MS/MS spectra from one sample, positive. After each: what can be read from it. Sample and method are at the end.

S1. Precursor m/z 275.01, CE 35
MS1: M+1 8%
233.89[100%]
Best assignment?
Reads as inorganic or metal-containing ion. Estimated probability 0.65. tR 18.7 min.

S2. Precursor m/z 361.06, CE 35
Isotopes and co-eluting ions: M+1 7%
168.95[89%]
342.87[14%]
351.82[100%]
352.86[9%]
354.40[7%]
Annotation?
Reads as inorganic or metal-containing ion. Estimated probability 0.65. tR 18.8 min.

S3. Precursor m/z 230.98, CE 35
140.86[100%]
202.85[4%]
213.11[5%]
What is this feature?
Reads as inorganic or metal-containing ion. Estimated probability 0.65. tR 22.4 min.

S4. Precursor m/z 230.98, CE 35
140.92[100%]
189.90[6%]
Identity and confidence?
Reads as inorganic or metal-containing ion. Estimated probability 0.65. tR 22.4 min.

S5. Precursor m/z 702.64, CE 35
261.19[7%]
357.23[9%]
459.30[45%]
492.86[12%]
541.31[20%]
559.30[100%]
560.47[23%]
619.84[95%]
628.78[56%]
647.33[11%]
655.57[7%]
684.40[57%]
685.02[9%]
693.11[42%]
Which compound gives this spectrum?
Reads as multiply charged ion. Another ion of the same compound would help confirm this. Estimated probability 0.90. The spectrum may be mixed. tR 36.2 min.

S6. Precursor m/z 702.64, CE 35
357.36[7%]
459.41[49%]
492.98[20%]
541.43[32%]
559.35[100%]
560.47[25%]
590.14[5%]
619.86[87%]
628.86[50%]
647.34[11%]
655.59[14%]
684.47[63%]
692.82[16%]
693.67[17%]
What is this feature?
Reads as multiply charged ion. Another ion of the same compound would help confirm this. Estimated probability 0.90. The spectrum may be mixed. tR 36.3 min.

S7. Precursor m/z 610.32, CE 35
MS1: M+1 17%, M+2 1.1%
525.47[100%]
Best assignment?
Reads as multiply charged ion. Another ion of the same compound would help confirm this. Estimated probability 0.90. tR 41.9 min.

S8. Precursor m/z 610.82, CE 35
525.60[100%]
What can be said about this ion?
Reads as inorganic or metal-containing ion. Estimated probability 0.65. The spectrum may be mixed. tR 41.9 min.

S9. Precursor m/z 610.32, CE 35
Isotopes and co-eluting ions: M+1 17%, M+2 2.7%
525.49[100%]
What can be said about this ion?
Reads as multiply charged ion. Another ion of the same compound would help confirm this. Estimated probability 0.90. tR 41.9 min.

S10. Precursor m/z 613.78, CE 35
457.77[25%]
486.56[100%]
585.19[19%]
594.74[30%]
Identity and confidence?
Reads as inorganic or metal-containing ion. Estimated probability 0.65. The spectrum may be mixed. tR 58.8 min.

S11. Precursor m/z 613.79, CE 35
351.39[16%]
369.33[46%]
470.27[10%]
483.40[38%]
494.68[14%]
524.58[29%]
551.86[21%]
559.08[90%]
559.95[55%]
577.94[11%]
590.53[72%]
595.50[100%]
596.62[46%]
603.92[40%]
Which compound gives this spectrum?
Reads as inorganic or metal-containing ion. Estimated probability 0.65. The spectrum may be mixed. tR 63.1 min.

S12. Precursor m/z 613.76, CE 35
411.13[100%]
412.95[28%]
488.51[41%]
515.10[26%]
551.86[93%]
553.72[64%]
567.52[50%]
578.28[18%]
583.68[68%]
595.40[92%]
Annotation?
Reads as inorganic or metal-containing ion. Estimated probability 0.65. The spectrum may be mixed. tR 65.0 min.

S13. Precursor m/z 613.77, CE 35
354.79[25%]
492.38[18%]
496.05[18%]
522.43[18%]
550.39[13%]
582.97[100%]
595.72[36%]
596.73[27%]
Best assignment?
Reads as inorganic or metal-containing ion. Estimated probability 0.65. tR 65.7 min.

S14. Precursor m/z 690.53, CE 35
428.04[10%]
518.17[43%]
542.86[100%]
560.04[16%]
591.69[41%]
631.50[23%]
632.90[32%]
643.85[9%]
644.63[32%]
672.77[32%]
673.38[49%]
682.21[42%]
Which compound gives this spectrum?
Reads as inorganic or metal-containing ion. Estimated probability 0.65. The spectrum may be mixed. tR 69.0 min.

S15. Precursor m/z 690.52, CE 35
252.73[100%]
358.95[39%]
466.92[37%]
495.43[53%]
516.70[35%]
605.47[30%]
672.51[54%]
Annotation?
Reads as inorganic or metal-containing ion. Estimated probability 0.65. tR 78.3 min.

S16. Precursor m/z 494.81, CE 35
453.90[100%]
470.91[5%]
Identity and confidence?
Reads as inorganic or metal-containing ion. Estimated probability 0.65. tR 85.6 min.

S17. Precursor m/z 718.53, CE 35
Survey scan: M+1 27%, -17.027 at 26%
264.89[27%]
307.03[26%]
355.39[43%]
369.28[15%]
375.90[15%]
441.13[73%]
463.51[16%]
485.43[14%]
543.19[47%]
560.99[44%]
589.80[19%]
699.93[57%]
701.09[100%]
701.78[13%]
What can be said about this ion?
Tentative composition C39H75NO8P+. What was isolated is the M+2 isotope of that ion. tR 91.9 min.

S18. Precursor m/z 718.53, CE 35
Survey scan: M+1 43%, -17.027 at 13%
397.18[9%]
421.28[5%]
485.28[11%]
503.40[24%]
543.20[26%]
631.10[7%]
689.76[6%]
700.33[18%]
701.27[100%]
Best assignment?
Tentative composition C39H75NO8P+. What was isolated is the M+2 isotope of that ion. tR 91.9 min.

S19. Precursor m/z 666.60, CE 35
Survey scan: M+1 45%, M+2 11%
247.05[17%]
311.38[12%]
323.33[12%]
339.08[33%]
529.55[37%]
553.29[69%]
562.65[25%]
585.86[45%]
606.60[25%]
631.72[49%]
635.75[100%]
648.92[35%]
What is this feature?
Reads as inorganic or metal-containing ion. Estimated probability 0.65. tR 99.4 min.

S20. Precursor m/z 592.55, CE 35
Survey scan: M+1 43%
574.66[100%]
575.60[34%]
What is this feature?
Reads as inorganic or metal-containing ion. This scan alone may not settle the call. Estimated probability 0.78. tR 101.1 min.

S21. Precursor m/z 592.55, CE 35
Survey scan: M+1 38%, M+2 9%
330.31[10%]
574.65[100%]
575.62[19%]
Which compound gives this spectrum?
Reads as inorganic or metal-containing ion. This scan alone may not settle the call. Estimated probability 0.78. tR 101.1 min.

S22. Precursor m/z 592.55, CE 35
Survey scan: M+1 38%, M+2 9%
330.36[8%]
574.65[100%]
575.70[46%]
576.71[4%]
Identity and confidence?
Reads as inorganic or metal-containing ion. Estimated probability 0.80. tR 101.1 min.

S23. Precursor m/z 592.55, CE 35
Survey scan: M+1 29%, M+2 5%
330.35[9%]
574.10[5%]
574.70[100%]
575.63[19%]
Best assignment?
Reads as inorganic or metal-containing ion. Estimated probability 0.80. tR 101.1 min.

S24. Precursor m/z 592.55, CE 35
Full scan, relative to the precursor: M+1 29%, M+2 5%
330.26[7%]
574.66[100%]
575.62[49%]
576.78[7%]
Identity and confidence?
Reads as inorganic or metal-containing ion. This scan alone may not settle the call. Estimated probability 0.78. tR 101.1 min.

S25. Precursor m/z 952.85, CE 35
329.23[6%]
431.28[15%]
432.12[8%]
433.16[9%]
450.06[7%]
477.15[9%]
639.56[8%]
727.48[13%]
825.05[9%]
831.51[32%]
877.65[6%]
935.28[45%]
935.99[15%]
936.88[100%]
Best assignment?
Tentative composition C62H111O6+. What was isolated is the M+1 isotope of that ion. The spectrum may be mixed. tR 101.6 min.

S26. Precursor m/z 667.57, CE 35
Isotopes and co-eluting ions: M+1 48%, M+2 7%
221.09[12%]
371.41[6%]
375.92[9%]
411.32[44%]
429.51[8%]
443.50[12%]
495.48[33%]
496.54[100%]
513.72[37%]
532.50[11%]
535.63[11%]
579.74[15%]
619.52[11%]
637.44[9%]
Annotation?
Reads as inorganic or metal-containing ion. Estimated probability 0.65. tR 103.5 min.

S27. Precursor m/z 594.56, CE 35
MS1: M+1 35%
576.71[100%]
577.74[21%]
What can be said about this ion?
Reads as inorganic or metal-containing ion. This scan alone may not settle the call. Estimated probability 0.78. tR 104.8 min.

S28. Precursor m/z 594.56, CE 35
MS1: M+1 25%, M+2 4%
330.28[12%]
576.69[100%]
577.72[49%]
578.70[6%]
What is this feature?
Reads as inorganic or metal-containing ion. This scan alone may not settle the call. Estimated probability 0.78. tR 104.8 min.

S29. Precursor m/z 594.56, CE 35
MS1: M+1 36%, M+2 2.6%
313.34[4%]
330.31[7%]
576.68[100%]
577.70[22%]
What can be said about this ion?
Reads as inorganic or metal-containing ion. This scan alone may not settle the call. Estimated probability 0.78. tR 104.8 min.

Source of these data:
Listed for the study as a whole: food metagenome, blank sample
MS platform: LTQ-FT (Thermo Fisher Scientific)
Run details: food: Yogurt; organism: food metagenome
Study: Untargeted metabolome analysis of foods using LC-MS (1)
